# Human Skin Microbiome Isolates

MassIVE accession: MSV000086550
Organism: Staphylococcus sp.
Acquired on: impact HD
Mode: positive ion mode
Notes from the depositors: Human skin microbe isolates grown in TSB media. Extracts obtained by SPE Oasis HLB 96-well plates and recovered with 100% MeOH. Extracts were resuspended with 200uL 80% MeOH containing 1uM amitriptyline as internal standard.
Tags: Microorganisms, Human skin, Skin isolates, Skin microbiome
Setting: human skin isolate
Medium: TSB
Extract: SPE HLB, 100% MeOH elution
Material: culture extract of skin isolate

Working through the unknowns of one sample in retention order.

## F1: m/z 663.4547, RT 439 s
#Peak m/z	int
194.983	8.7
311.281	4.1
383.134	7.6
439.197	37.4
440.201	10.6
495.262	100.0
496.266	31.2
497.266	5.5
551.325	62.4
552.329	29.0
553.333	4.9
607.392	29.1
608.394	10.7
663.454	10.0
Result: Ion formula C42H64O4P+; adduct and structure open. A better scan would help confirm this.

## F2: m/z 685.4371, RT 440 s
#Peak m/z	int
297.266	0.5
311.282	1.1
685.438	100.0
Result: Tentative composition C37H67O7P2+. A better scan would help confirm this.

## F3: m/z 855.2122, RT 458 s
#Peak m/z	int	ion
223.046	8.5	C7H11O8+
300.049	7.7	C12H12O9+•
301.050	9.1
355.059	16.7	C20H12NaO5+
356.061	18.1
357.059	14.9	C18H13O8+
358.058	6.2
359.021	14.5	C11H12NaO12+
360.023	7.9
361.017	7.6	C14H10NaO10+
372.092	6.5
373.093	6.6	C19H17O8+
431.081	6.1	C17H19O13+
855.210	100.0	C42H40NaO18+ (precursor)
Result: Tentative composition C42H40NaO18+. A better scan would help confirm this.

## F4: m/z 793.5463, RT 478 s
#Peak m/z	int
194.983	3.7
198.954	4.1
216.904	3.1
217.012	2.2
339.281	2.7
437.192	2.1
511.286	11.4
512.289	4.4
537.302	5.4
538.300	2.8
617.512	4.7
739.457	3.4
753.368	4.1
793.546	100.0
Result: Tentative composition C43H78NaO11+. A better scan would help confirm this.

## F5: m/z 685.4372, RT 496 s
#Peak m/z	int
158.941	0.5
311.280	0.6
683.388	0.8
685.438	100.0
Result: Ion formula C42H63NaO4P+; adduct and structure open. Another ion of the same compound would help confirm this.

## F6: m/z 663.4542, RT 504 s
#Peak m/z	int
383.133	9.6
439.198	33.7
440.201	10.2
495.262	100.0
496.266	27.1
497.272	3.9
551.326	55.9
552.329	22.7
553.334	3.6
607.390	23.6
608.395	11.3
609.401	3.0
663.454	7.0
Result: Ion formula C42H64O4P+; adduct and structure open. A better scan would help confirm this.

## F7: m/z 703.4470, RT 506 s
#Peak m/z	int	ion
158.938	6.1
194.983	8.3
226.933	7.8
355.060	4.7
383.143	4.9
439.200	22.8	C24H33NaO4P+
495.264	73.8	C28H41NaO4P+
496.268	8.1
551.326	100.0	C32H49NaO4P+
552.329	7.9
607.389	67.3
608.387	8.3
663.452	55.3
701.410	24.8
Result: Tentative composition C42H65NaO5P+.

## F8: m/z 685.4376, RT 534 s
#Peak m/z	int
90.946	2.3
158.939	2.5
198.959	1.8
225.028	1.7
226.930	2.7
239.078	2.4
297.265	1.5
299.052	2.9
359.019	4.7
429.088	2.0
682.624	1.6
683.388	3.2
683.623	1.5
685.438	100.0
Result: Ion formula C42H63NaO4P+; adduct and structure open. Another ion of the same compound would help confirm this.
